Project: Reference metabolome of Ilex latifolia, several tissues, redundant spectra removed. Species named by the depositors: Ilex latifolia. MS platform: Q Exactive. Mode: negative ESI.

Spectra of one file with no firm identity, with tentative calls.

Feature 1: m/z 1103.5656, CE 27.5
911.5013 999 C47H75O17-
749.4478 235 C41H65O12-
912.5046 118
471.3481 73 C30H47O4-
603.3903 52
101.0245 34
585.3798 29
85.0296 25
750.4507 24
113.0246 21
765.4432 19
89.0244 13
131.0350 13
731.4387 13
453.3376 11
83.0139 10
What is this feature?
C54H87O23-; most likely C53H86O21 as [M+HCOO]-. No structure assigned. Class: Prenol lipids. Confidence 0.74.

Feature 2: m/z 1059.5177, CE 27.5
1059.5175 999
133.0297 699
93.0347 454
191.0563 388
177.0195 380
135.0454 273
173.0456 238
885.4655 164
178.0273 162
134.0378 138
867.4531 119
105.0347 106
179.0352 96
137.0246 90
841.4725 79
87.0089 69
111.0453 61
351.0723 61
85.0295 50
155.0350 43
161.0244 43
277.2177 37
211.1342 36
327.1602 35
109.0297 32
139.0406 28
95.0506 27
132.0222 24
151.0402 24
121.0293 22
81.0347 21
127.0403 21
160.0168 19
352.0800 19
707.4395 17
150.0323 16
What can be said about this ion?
Small ions: 173.0456 C7H9O5-, 155.0350 C7H7O4-, 111.0453 C6H7O2-, 93.0347 C6H5O-, 87.0089 C3H3O3-, 85.0295 C4H5O2-.

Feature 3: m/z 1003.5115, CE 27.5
943.4924 999 C47H75O19- (loss of C2H4O2)
71.0139 249 C3H3O2-
89.0246 156 C3H5O3-
944.4968 156
101.0245 154 C4H5O3-
85.0295 105 C4H5O2-
113.0247 90 C5H5O3-
191.0560 79 C7H11O6-
96.9601 73
781.4399 70 C41H65O14-
75.0089 65 C2H3O3-
927.4951 55 C47H75O18- (loss of C2H4O3)
119.0352 47 C4H7O4-
93.0347 42 C6H5O-
225.0770 38
195.0653 36
72.9931 35
95.0141 35
180.0431 35
131.0350 33
165.0192 33
179.0348 32
165.0557 28
150.0321 26
161.0248 26
135.0460 25
173.0457 25
209.0812 25
601.3716 25
73.0294 24
83.0139 24
181.0512 24
116.9285 23
87.0089 22
481.1719 22
763.4262 22
Identity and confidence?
C49H79O21-; most likely C47H76O19 as [M+CH3COO]-. No structure assigned. Confidence 0.82.

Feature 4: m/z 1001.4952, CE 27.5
941.4764 999 C47H73O19- (loss of C2H4O2)
101.0246 310 C4H5O3-
71.0139 296 C3H3O2-
88.9881 287 C2HO4-
131.0351 209 C5H7O4-
85.0296 198 C4H5O2-
195.0664 156 C10H11O4-
89.0246 146 C3H5O3-
861.4658 138 C46H69O15-
942.4785 130
879.4742 129 C46H71O16-
181.0508 128 C9H9O4-
113.0247 127 C5H5O3-
150.0324 127 C8H6O3-•
165.0194 126 C8H5O4-
838.9724 124
165.0557 120 C9H9O3-
749.4485 98 C41H65O12-
750.4502 81
699.4089 80
166.0273 77
225.0769 74 C11H13O5-
73.0295 72 C3H5O2-
180.0430 71
839.4773 70
779.4207 68
83.0139 62 C4H3O2-
151.0403 62 C8H7O3-
191.0562 57 C7H11O6-
149.0248 51 C8H5O3-
717.4213 47
137.0246 44 C7H5O3-
179.0347 44 C9H7O4-
93.0347 40 C6H5O-
151.0040 38
207.0659 34
Annotation?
Ion formula probably C49H77O21-. Confidence 0.86.
